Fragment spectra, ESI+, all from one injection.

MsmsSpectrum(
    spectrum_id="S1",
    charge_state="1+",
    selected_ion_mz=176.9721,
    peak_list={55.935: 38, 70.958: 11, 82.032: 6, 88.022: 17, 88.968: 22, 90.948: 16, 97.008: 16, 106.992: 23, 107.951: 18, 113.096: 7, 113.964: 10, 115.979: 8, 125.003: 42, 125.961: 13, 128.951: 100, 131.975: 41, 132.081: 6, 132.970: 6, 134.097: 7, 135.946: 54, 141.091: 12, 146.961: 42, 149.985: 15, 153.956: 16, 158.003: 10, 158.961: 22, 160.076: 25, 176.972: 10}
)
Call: Reads as inorganic or metal-containing ion. Elutes at 1.8 min.

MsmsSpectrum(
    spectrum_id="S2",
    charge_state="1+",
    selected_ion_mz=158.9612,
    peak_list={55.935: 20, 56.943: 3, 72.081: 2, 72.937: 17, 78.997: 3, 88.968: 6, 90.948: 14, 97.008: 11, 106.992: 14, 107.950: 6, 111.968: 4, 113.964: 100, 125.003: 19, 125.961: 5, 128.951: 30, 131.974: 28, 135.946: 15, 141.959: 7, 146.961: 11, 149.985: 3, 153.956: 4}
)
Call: Reads as inorganic or metal-containing ion. Elutes at 1.8 min.

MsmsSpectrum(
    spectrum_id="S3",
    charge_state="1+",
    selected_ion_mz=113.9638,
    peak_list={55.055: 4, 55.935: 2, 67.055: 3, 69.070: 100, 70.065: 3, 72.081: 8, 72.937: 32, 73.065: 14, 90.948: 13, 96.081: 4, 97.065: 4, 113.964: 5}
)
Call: Probably not a sample metabolite as such: iron adduct ion, FeC2H4NO+. This scan alone may not settle the call. Elutes at 1.8 min.

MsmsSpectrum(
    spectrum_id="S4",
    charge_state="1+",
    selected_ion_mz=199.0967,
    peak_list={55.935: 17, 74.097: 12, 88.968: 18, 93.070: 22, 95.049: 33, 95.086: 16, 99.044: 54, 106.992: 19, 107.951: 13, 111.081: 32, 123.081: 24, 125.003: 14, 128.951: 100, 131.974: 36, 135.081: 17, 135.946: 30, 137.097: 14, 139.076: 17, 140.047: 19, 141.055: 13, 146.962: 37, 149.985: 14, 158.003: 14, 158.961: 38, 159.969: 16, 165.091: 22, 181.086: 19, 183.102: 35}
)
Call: The ion is C10H15O4+. This scan alone may not settle the call. Some main peaks are unassigned, so the spectrum may be mixed. Elutes at 1.8 min.

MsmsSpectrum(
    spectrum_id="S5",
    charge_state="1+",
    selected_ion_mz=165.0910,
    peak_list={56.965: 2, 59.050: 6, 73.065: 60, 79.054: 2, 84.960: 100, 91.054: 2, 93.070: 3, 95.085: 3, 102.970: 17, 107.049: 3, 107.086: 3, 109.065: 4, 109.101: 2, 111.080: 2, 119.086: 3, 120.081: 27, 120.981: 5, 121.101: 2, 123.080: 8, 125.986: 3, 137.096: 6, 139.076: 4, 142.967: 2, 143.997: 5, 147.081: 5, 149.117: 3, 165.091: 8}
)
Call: Low-mass fragments fit 137.096 C9H13O+, 123.080 C8H11O+, 120.081 C8H10N+, 73.065 C4H9O+, 59.050 C3H7O+. Elutes at 1.9 min.

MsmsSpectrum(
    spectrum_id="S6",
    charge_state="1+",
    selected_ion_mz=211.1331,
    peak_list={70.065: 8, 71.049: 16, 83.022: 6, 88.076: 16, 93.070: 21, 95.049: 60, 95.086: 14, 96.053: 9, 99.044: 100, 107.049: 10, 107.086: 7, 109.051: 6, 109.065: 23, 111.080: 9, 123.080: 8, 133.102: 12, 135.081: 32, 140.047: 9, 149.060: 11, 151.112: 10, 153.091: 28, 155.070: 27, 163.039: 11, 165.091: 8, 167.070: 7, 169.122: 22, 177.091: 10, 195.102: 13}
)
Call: Ion C12H19O3+, likely [M+H]+ of C12H18O3; structure open. Elutes at 1.9 min.
Peak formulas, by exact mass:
  71.049 C4H7O+
  93.070 C7H9+
  95.049 C6H7O+
  95.086 C7H11+
  99.044 C5H7O2+
  107.049 C7H7O+
  107.086 C8H11+
  109.065 C7H9O+
  111.080 C7H11O+
  123.080 C8H11O+ (C4H8O2 lost)
  133.102 C10H13+ (C2H6O3 lost)
  135.081 C9H11O+ (C3H8O2 lost)
  149.060 C9H9O2+ (C3H10O lost)
  151.112 C10H15O+ (C2H4O2 lost)
  153.091 C9H13O2+ (C3H6O lost)
  155.070 C8H11O3+ (C4H8 lost)
  165.091 C10H13O2+ (C2H6O lost)
  167.070 C9H11O3+ (C3H8 lost)
  169.122 C10H17O2+ (C2H2O lost)
  177.091 C11H13O2+ (CH6O lost)
  195.102 C11H15O3+ (CH4 lost)

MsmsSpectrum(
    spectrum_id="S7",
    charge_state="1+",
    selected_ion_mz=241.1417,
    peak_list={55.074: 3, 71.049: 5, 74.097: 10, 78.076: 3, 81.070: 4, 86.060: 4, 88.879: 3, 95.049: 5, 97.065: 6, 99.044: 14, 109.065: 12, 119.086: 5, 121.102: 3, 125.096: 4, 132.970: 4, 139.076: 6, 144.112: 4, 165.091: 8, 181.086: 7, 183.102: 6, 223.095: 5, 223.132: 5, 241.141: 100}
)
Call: Neutral losses: H2O to 223.132. Low-mass fragments fit 165.091 C10H13O2+, 125.096 C8H13O+, 119.086 C9H11+, 99.044 C5H7O2+, 97.065 C6H9O+, 95.049 C6H7O+, 81.070 C6H9+, 74.097 C4H12N+, 71.049 C4H7O+. Elutes at 1.9 min.

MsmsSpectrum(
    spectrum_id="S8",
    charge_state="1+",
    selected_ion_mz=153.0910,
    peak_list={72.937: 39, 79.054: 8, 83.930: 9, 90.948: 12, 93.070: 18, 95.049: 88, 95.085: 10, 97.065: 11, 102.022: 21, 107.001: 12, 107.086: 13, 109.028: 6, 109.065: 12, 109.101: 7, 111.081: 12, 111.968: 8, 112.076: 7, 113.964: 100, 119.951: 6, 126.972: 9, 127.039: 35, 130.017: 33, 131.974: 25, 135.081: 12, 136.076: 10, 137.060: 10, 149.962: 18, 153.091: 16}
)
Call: Ion C9H13O2+, likely [M+H]+ of C9H12O2; structure open. Some main peaks are unassigned, so the spectrum may be mixed. Elutes at 1.9 min.

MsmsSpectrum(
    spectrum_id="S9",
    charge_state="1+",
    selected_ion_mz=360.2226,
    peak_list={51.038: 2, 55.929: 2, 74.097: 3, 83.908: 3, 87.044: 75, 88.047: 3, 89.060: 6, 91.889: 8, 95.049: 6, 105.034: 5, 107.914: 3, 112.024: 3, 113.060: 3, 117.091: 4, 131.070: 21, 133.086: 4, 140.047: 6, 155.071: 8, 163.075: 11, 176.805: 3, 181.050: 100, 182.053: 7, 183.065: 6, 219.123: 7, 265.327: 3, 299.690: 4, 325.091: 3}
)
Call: Low-mass fragments fit 155.071 C8H11O3+, 131.070 C6H11O3+, 95.049 C6H7O+, 89.060 C4H9O2+, 87.044 C4H7O2+. Elutes at 2.0 min.

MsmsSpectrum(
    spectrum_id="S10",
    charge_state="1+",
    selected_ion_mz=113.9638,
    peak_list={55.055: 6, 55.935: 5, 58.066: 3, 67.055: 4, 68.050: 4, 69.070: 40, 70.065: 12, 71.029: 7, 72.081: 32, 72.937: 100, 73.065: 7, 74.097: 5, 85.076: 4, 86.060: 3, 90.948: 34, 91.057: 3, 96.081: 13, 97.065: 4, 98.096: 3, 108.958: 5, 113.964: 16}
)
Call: Probably not a sample metabolite as such: iron adduct ion, FeC2H4NO+. This scan alone may not settle the call. Elutes at 2.0 min.

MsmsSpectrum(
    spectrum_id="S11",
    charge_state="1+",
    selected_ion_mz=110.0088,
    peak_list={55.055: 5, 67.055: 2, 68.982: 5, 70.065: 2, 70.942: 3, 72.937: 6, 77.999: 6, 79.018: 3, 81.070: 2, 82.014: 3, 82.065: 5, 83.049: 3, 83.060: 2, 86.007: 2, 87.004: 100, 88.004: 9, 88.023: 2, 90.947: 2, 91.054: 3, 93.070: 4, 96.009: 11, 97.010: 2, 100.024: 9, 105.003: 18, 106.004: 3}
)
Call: Probably not a sample metabolite as such: magnesium adduct ion, MgC3H4NO2+. Elutes at 2.1 min.

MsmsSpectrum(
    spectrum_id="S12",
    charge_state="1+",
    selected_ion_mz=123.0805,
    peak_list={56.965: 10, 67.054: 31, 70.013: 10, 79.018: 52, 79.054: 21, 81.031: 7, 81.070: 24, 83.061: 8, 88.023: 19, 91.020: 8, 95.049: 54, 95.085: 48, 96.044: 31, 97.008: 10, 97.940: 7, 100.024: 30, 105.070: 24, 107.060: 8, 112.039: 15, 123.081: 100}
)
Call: Ion C8H11O+, likely [M+H]+ of C8H10O; structure open. Elutes at 2.1 min.
Structure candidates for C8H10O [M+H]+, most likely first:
  1-Phenylethanol, CC(O)c1ccccc1: 0.12
  2-Phenylethanol, OCCc1ccccc1: 0.05
  2-Methylbenzyl alcohol, Cc1ccccc1CO: 0.05
  other: 0.78
Peak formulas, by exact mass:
  67.054 C5H7+ (C3H4O lost)
  79.018 C5H3O+ (C3H8 lost)
  79.054 C6H7+ (C2H4O lost)
  81.070 C6H9+ (C2H2O lost)
  95.049 C6H7O+ (C2H4 lost)
  95.085 C7H11+ (CO lost)
  105.070 C8H9+ (H2O lost)
  123.081 C8H11O+ (precursor)

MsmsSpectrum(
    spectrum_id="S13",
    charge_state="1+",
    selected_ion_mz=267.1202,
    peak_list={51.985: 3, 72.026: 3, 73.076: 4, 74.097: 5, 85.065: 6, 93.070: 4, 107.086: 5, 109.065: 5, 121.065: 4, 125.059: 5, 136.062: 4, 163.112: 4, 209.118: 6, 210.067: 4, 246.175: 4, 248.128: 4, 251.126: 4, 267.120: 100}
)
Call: Ion C12H20NaO5+, likely [M+Na]+ of C12H20O5; structure open. Another ion of the same compound would help confirm this. Elutes at 2.1 min.
Peak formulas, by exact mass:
  85.065 C5H9O+
  93.070 C7H9+
  107.086 C8H11+
  109.065 C7H9O+
  121.065 C8H9O+
  125.059 C7H9O2+
  163.112 C11H15O+
  209.118 C12H17O3+ (H3NaO2 lost)
  267.120 C12H20NaO5+ (precursor)

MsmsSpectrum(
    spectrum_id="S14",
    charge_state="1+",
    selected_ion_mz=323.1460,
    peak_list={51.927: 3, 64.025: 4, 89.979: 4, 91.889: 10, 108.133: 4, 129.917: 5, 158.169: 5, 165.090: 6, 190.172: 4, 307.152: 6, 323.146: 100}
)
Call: Best ion formula, uncertain: C15H24NaO6+. Another ion of the same compound would help confirm this. Elutes at 2.2 min.

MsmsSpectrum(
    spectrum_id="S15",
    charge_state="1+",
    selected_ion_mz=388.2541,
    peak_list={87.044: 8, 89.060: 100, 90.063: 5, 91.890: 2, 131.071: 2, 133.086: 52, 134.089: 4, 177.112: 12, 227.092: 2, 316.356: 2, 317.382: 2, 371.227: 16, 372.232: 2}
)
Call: [M+NH4]+ of C16H34O9, probably Octaethylene glycol, OCCOCCOCCOCCOCCOCCOCCOCCO. Elutes at 2.2 min.
Structure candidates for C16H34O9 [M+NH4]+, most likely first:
  Octaethylene glycol, OCCOCCOCCOCCOCCOCCOCCOCCO: 0.89
  other: 0.11
Peak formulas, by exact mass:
  87.044 C4H7O2+
  89.060 C4H9O2+ (*CCOCCO)
  133.086 C6H13O3+ (*CCOCCOCCO)
  177.112 C8H17O4+ (*CCOCCOCCOCCO)
  371.227 C16H35O9+ (NH3 lost)

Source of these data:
Species: Homo sapiens
Mass spectrometer: Q Exactive
Study design: Pilot test of skin swab samples from people analysed by untargeted LC-MS/MS.
Preparation in this study: Swab extracts dissolved in methanol:water (50:50); 5 ul injection; Q Exactive Thermo mass spectrometer, LC-MS/MS.
Extract: methanol:water (50:50)
Method: Q Exactive, LC-MS/MS
Material: skin swab
Study: CMI Loreal pilot swab samples test
Tags: skin
MassIVE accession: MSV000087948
